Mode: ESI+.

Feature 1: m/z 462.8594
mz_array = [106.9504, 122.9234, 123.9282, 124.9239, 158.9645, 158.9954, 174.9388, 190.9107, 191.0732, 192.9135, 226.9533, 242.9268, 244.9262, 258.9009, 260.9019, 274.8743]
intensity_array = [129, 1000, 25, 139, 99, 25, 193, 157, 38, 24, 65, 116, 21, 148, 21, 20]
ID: Likely inorganic or metal-containing ion. (p = 0.80). Retention 1.2 min.

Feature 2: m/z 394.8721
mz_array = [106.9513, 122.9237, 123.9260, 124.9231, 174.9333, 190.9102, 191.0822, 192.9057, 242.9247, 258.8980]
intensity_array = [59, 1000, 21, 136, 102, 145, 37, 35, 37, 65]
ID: Likely inorganic or metal-containing ion. (p = 0.80). Retention 1.2 min.

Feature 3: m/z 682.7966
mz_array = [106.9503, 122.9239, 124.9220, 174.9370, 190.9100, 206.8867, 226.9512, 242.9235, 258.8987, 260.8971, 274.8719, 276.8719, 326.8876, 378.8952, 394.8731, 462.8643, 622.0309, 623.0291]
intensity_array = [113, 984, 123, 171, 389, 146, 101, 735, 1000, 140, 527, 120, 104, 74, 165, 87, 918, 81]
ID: Likely inorganic or metal-containing ion. A better scan would help confirm this. (p = 0.74). Retention 1.3 min.

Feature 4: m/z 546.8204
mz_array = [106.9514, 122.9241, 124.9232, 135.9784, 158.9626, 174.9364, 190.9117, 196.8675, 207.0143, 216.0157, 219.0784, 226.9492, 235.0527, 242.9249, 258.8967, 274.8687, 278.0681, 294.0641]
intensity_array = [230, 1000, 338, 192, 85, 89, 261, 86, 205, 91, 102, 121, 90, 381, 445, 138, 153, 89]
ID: Likely inorganic or metal-containing ion. A better scan would help confirm this. (p = 0.53). Retention 1.4 min.

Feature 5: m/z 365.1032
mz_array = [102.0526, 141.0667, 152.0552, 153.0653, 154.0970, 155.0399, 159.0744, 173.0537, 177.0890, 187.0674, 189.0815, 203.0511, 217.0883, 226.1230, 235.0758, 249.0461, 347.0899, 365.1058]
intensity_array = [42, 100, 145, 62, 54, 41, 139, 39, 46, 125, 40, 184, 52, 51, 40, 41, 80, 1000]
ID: Tentative composition C12H22NaO11+. A better scan would help confirm this. Retention 1.7 min.

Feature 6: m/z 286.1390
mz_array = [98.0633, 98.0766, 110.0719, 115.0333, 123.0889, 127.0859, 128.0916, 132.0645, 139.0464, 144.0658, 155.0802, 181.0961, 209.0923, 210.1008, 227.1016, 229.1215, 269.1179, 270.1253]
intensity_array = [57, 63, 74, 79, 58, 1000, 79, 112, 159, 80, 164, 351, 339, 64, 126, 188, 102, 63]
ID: Tentative formulas, best first: C12H20N3O5+ (score 0.15, explains 65%). By mass alone: 132.0645 C5H10NO3+. Retention 1.8 min.

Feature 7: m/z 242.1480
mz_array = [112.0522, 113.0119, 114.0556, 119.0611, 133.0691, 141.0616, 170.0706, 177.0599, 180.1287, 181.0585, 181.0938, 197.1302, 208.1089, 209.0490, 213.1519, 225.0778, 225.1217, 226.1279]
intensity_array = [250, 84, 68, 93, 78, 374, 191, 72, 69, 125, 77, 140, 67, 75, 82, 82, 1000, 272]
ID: Tentative composition C11H20N3O3+. A better scan would help confirm this. (p = 0.76). Retention 1.9 min.
Chance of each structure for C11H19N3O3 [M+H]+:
- NCCCCC1NC(=O)C2CC(O)CN2C1=O (in silico), p=0.08
- CC(C)CC1NC(=O)C(CCC(N)=O)NC1=O, p=0.06
- something else, p=0.86

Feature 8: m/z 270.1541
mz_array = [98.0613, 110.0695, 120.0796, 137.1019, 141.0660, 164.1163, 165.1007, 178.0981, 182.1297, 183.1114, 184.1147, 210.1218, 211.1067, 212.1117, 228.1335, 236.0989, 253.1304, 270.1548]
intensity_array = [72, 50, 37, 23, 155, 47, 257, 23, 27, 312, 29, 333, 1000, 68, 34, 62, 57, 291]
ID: Ion C11H20N5O3+, likely [M+H]+ of C11H19N5O3; structure open. (p = 0.71). Retention 2.1 min.

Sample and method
Study organism: Colostethus panamansis
Acquired on: maXis
Study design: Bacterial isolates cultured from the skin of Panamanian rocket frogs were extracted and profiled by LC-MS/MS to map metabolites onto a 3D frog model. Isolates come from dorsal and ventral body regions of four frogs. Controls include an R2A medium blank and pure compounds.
Run details: medium: R2A broth; extract: ethyl acetate; setting: ventral skin
Study: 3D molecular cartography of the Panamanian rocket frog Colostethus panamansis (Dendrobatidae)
